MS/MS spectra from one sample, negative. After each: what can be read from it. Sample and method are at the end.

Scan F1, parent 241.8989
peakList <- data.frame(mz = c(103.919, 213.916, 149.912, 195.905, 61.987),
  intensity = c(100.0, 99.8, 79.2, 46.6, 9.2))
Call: Reads as inorganic or metal-containing ion. Retention time: 844 s. Energy setting: 30.

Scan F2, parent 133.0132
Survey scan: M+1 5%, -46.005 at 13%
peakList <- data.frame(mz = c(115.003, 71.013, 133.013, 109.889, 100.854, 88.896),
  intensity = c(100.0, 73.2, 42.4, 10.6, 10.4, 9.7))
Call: Composition C4H5O5-; not identified further. This scan alone may not settle the call. Retention time: 844 s. Energy setting: 30.
Fragment ions: 71.013 = C3H3O2- (CH2O3 lost) | 115.003 = C4H3O4- (H2O lost) | 133.013 = precursor

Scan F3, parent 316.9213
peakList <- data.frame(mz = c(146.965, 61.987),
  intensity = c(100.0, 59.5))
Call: Reads as inorganic or metal-containing ion. Retention time: 845 s. Energy setting: 30.

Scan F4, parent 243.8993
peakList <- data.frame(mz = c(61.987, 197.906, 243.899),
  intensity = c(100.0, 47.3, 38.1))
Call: Reads as inorganic or metal-containing ion. This scan alone may not settle the call. Retention time: 845 s. Energy setting: 30.

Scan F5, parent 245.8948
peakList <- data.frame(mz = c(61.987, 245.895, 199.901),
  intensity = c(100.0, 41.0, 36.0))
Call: Reads as inorganic or metal-containing ion. Retention time: 846 s. Energy setting: 30.

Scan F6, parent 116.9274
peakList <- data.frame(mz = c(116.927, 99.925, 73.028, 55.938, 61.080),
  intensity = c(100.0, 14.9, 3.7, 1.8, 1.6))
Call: Reads as inorganic or metal-containing ion. This scan alone may not settle the call. Retention time: 846 s. Energy setting: 30.

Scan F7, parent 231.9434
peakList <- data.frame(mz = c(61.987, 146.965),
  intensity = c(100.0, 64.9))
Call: Reads as inorganic or metal-containing ion. Retention time: 846 s. Energy setting: 30.

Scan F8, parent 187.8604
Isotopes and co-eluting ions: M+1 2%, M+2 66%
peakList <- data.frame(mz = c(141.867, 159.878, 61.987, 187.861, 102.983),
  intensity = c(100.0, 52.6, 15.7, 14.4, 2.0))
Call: Reads as inorganic or metal-containing ion. Retention time: 846 s. Energy setting: 30.

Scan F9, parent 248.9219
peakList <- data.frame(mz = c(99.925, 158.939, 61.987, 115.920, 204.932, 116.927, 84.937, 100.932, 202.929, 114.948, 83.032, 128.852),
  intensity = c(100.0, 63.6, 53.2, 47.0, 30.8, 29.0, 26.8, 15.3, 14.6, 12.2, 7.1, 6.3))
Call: Reads as inorganic or metal-containing ion. Retention time: 847 s. Energy setting: 30.

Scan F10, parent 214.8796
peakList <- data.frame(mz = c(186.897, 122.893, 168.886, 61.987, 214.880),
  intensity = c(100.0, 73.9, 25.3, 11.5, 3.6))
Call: Reads as inorganic or metal-containing ion. Retention time: 847 s. Energy setting: 30.

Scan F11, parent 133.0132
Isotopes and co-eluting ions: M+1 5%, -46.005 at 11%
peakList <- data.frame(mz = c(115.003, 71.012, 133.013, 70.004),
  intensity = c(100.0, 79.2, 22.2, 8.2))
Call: Composition C4H5O5-; not identified further. This scan alone may not settle the call. Retention time: 848 s. Energy setting: 30.
Fragment ions: 71.012 = C3H3O2- (CH2O3 lost) | 115.003 = C4H3O4- (H2O lost) | 133.013 = precursor

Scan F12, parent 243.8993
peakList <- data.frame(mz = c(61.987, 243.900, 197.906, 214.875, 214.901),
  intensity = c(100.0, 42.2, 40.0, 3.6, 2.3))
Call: Reads as inorganic or metal-containing ion. This scan alone may not settle the call. Retention time: 848 s. Energy setting: 30.

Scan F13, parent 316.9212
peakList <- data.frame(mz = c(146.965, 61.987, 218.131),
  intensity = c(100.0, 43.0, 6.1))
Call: Probably not a sample metabolite as such: salt cluster ion, N4O12Na3-. Retention time: 848 s. Energy setting: 30.

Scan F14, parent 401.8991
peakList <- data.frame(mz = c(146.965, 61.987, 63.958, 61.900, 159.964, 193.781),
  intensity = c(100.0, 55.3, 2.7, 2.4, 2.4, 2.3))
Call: Reads as inorganic or metal-containing ion. Retention time: 849 s. Energy setting: 30.

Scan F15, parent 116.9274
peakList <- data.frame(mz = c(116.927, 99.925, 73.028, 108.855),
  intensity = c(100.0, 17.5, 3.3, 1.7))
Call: Reads as inorganic or metal-containing ion. This scan alone may not settle the call. Retention time: 849 s. Energy setting: 30.

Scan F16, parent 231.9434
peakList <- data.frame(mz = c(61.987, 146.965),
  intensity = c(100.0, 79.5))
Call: Reads as inorganic or metal-containing ion. Retention time: 850 s. Energy setting: 30.

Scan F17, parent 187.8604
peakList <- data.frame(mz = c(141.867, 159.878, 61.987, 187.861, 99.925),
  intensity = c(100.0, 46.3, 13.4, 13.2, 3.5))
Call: Reads as inorganic or metal-containing ion. Retention time: 850 s. Energy setting: 30.

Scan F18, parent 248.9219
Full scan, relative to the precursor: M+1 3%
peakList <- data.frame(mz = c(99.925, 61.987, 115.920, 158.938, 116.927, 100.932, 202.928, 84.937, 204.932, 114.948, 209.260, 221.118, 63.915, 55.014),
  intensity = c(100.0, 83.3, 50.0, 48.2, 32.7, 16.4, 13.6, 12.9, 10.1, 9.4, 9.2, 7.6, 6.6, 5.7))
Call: Reads as inorganic or metal-containing ion. Retention time: 850 s. Energy setting: 30.

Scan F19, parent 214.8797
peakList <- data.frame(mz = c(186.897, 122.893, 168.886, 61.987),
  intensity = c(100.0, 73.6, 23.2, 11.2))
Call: Reads as inorganic or metal-containing ion. Retention time: 851 s. Energy setting: 30.

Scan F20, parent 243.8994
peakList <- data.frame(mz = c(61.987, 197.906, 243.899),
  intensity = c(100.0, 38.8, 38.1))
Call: Reads as inorganic or metal-containing ion. This scan alone may not settle the call. Retention time: 852 s. Energy setting: 30.

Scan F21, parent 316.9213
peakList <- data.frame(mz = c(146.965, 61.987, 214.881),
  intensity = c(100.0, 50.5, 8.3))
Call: Probably not a sample metabolite as such: salt cluster ion, N4O12Na3-. This scan alone may not settle the call. Retention time: 852 s. Energy setting: 30.

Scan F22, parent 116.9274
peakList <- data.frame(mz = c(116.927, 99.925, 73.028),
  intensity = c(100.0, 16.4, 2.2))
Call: Reads as inorganic or metal-containing ion. This scan alone may not settle the call. Retention time: 852 s. Energy setting: 30.

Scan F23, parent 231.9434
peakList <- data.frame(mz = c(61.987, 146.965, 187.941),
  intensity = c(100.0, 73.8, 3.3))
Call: Reads as inorganic or metal-containing ion. Retention time: 853 s. Energy setting: 30.

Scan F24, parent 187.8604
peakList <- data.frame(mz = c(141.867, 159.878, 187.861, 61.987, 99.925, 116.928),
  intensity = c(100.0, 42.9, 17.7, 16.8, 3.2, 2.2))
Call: Reads as inorganic or metal-containing ion. Retention time: 853 s. Energy setting: 30.

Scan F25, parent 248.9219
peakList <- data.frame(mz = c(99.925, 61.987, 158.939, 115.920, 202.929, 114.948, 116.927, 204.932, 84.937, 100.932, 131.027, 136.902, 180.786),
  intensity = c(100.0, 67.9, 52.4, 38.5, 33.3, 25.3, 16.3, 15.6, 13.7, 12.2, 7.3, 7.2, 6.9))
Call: Reads as inorganic or metal-containing ion. Retention time: 854 s. Energy setting: 30.

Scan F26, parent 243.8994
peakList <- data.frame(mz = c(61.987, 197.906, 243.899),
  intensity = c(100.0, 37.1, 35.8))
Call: Reads as inorganic or metal-containing ion. This scan alone may not settle the call. Retention time: 855 s. Energy setting: 30.

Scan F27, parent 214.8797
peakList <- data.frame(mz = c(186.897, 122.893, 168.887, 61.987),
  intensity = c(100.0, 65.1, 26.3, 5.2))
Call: Reads as inorganic or metal-containing ion. Retention time: 855 s. Energy setting: 30.

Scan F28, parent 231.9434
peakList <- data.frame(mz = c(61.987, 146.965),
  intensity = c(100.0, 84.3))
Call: Reads as inorganic or metal-containing ion. Retention time: 856 s. Energy setting: 30.

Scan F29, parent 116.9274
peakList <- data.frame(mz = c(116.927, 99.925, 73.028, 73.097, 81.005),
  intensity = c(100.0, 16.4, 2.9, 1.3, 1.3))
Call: Reads as inorganic or metal-containing ion. This scan alone may not settle the call. Retention time: 856 s. Energy setting: 30.

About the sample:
Sample origin: Arabidopsis thaliana
MS platform: Thermo Q Exactive HF hybrid Orbitrap
This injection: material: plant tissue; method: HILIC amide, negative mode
Data set: Arabidopsis Nit1 knockout metabolomics
Accession: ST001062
